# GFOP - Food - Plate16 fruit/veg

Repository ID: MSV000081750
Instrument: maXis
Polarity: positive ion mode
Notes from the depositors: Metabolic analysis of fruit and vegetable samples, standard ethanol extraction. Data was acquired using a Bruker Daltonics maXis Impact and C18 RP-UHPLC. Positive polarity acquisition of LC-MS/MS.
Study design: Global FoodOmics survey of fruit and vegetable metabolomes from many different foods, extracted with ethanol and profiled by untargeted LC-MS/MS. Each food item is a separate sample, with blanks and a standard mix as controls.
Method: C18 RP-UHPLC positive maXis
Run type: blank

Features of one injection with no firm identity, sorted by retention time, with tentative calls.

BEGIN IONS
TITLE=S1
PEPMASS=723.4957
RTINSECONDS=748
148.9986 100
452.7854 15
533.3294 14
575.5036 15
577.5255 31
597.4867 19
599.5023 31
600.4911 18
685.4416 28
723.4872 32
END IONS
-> Ion formula C39H73NaO8P+; adduct and structure open. A better scan would help confirm this.

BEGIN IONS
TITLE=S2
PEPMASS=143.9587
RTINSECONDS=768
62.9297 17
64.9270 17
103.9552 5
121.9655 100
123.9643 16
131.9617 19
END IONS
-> Reads as inorganic or metal-containing ion.

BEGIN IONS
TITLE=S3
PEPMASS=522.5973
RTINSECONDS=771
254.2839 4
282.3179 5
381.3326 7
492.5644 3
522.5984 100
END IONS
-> Ion formula C36H76N+; adduct and structure open.

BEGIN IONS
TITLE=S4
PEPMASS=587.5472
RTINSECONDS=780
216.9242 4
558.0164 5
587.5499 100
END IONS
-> Ion formula C36H72N2NaO2+; adduct and structure open. This ion alone may not settle the call.

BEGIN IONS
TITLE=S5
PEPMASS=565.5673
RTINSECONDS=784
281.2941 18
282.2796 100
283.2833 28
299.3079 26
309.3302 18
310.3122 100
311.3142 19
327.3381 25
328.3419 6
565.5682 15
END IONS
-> Tentative composition C36H73N2O2+. A better scan would help confirm this.

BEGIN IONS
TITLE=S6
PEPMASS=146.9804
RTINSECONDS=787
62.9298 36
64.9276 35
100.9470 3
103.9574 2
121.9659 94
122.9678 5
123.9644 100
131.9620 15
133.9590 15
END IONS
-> Reads as inorganic or metal-containing ion.

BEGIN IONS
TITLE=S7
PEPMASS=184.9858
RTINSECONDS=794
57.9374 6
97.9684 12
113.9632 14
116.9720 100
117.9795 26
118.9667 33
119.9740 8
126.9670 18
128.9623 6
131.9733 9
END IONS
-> Reads as inorganic or metal-containing ion.

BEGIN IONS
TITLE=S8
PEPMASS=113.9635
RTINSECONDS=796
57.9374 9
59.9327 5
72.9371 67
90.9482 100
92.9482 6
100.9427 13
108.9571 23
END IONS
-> Reads as inorganic or metal-containing ion.

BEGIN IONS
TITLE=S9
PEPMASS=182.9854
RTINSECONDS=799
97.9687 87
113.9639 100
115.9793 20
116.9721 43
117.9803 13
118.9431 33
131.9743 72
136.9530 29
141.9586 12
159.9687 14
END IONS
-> Reads as inorganic or metal-containing ion.
